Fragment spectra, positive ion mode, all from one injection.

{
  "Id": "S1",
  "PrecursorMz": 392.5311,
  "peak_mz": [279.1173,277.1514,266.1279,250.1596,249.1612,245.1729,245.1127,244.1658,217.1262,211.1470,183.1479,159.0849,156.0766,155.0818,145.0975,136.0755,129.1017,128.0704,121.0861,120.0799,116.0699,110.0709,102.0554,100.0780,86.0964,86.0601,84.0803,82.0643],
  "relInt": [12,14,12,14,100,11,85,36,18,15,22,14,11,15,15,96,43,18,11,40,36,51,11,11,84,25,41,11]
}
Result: Fragments with one fitting formula: 120.0799 C8H10N+, 116.0699 C5H10NO2+, 102.0554 C4H8NO2+, 86.0964 C5H12N+, 86.0601 C4H8NO+, 84.0803 C5H10N+. Often a marker: 120.0799 (phenylalanine immonium), 86.0964 (leucine or isoleucine immonium), 84.0803 (lysine or pipecolate immonium); isomers are possible. Elutes at 2.3 min.

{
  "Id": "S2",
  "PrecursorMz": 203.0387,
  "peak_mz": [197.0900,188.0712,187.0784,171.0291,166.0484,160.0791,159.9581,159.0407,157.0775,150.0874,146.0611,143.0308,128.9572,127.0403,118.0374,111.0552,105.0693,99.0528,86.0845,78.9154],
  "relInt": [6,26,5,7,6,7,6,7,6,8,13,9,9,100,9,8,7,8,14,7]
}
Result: Fragments with one fitting formula: 105.0693 C8H9+. Elutes at 1.2 min.

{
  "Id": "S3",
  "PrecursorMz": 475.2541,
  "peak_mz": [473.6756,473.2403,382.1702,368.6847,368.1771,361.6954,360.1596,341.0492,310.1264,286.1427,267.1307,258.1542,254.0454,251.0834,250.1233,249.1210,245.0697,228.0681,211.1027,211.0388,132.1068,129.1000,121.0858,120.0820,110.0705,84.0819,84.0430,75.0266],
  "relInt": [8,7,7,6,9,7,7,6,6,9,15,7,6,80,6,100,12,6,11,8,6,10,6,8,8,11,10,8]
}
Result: Tentative composition C22H36N4NaO6+. A better scan would help confirm this. (p = 0.90). Elutes at 1.9 min.
Annotated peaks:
- 110.0705 = C5H8N3+
- 121.0858 = C5H13O3+
- 211.0388 = C13H7O3+
- 211.1027 = C5H15N4O5+
- 254.0454 = C14H8NO4+
- 368.1771 = C15H27N3NaO6+

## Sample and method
Species named by the depositors: Homo sapiens
Instrument: maXis
Sample metadata: material: culture supernatant; strain: Prevotella histicola F0411; extract: SPE, 100% methanol elution; medium: reinforced clostridial medium; setting: anaerobic; method: C18 reverse phase, positive ESI, maXis Impact HD
Project: HMP cultures full set
